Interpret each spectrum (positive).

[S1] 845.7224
277.2168   10 (C18H29O2+); 517.4249   4 (C33H57O4+); 519.4399   5 (C33H59O4+); 541.4230   4; 551.5031   22 (C35H67O4+); 565.4832   9 (C35H65O5+); 589.4825   42 (C37H65O5+); 821.6679   4; 838.6918   49; 845.7227   100 (C53H97O7+ (precursor))
Best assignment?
Composition C53H97O7+; not identified further. This ion alone may not settle the call. Observed at 560 s.

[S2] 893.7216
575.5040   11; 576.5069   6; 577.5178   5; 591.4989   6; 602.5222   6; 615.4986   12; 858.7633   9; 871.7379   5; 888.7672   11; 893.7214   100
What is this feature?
Best ion formula, uncertain: C55H98NaO7+. Observed at 561 s.

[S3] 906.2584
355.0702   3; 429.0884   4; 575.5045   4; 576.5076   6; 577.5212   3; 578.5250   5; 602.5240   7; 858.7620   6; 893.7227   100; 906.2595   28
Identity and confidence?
Reads as siloxane background ion. This scan alone may not settle the call. Observed at 561 s.

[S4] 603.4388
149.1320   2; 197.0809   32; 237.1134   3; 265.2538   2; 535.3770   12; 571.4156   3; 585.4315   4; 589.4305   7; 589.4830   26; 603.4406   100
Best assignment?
Neutral losses: C5H8 to 535.3770. Low-mass fragments fit 149.1320 C11H17+. Observed at 565 s.

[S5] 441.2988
181.0856   6 (C10H13O3+); 197.0806   98 (C10H13O4+); 223.0972   6 (C12H15O4+); 237.1125   10 (C13H17O4+); 367.2263   9 (C24H31O3+ (loss of C4H10O)); 381.2408   10 (C25H33O3+ (loss of C3H8O)); 399.2524   69 (C25H35O4+ (loss of C3H6)); 409.2693   6; 423.2892   12 (C28H39O3+ (loss of H2O)); 441.2997   100 (C28H41O4+ (precursor))
Best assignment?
Best ion formula, uncertain: C28H41O4+. This scan alone may not settle the call. Observed at 567 s.

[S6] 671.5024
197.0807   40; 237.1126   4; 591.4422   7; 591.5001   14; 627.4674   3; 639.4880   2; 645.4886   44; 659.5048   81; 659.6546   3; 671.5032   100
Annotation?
Candidate ion formulas, none certain: C37H71N2O6S+, score 0.10. Observed at 568 s.

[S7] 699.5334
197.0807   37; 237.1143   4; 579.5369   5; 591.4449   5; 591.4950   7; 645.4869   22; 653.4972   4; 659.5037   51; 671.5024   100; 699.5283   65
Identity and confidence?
Reads as inorganic or metal-containing ion. Observed at 569 s.

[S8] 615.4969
197.0825   2; 261.2226   1; 277.2223   1; 439.2753   2; 439.3784   14 (C27H51O4+ (loss of C12H16O)); 465.3941   38 (C29H53O4+ (loss of C10H14O)); 549.3984   5; 549.4878   61 (C35H65O4+ (loss of C4H2O)); 549.5710   3; 615.4982   100 (C39H67O5+ (precursor))
Which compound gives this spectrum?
Best ion formula, uncertain: C39H67O5+. This scan alone may not settle the call. Observed at 570 s.

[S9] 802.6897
411.0461   14; 493.4247   7 (C31H57O4+); 505.4240   9 (C32H57O4+); 519.4398   9 (C33H59O4+); 522.5238   7 (C34H68NO2+); 573.4857   12 (C37H65O4+); 601.5179   18 (C39H69O4+); 798.6561   8; 798.7305   14; 802.6925   100 (C50H92NO6+ (precursor))
What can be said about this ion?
Best ion formula, uncertain: C50H92NO6+. Observed at 572 s.

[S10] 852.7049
519.4387   38 (C33H59O4+); 543.4405   34 (C35H59O4+); 547.4702   20 (C35H63O4+); 573.4897   14 (C37H65O4+); 575.5016   13 (C37H67O4+); 595.4715   13 (C39H63O4+); 599.5046   29 (C39H67O4+); 823.6786   16 (C53H91O6+ (loss of CH3N)); 840.7075   84; 852.7077   100 (C54H94NO6+ (precursor))
What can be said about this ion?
Best ion formula, uncertain: C54H94NO6+. This scan alone may not settle the call. Observed at 573 s.

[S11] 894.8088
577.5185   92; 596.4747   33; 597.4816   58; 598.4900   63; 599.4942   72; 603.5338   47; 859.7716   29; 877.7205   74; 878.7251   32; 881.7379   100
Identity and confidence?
Composition C55H108NO7+; not identified further. This scan alone may not settle the call. Observed at 576 s.

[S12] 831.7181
59.0630   12; 425.3600   3; 453.3942   13 (C28H53O4+); 519.4415   18 (C33H59O4+); 537.4921   2 (C37H63NO+•); 551.5050   6 (C35H67O4+); 565.5201   3 (C36H69O4+); 595.4714   12 (C34H63N2O6+); 726.6650   19; 831.7209   100 (C51H95N2O6+ (precursor))
Best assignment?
Best ion formula, uncertain: C51H95N2O6+. This ion alone may not settle the call. Observed at 578 s.

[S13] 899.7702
577.5176   16 (C37H69O4+); 595.4732   100; 597.4888   74 (C39H65O4+); 599.5035   73 (C39H67O4+); 605.5500   42 (C39H73O4+); 615.4993   45 (C39H67O5+); 617.5131   56 (C39H69O5+); 619.5275   23 (C39H71O5+); 875.7109   35; 892.7400   57
What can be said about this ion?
Best ion formula, uncertain: C57H103O7+. Observed at 579 s.

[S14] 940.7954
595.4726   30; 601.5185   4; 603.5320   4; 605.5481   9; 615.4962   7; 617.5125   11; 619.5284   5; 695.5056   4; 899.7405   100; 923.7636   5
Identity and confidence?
Best ion formula, uncertain: C59H106NO7+. This ion alone may not settle the call. Observed at 579 s.

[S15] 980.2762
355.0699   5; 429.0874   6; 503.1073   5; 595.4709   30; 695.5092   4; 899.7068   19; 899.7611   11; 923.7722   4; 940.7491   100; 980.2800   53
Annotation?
Reads as siloxane background ion. This scan alone may not settle the call. Observed at 579 s.

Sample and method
Organism: Rattus norvegicus
Preparation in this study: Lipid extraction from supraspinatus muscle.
Setting: right shoulder
Time: 60 days after surgery
Material: supraspinatus muscle
Health: rotator cuff tear
Data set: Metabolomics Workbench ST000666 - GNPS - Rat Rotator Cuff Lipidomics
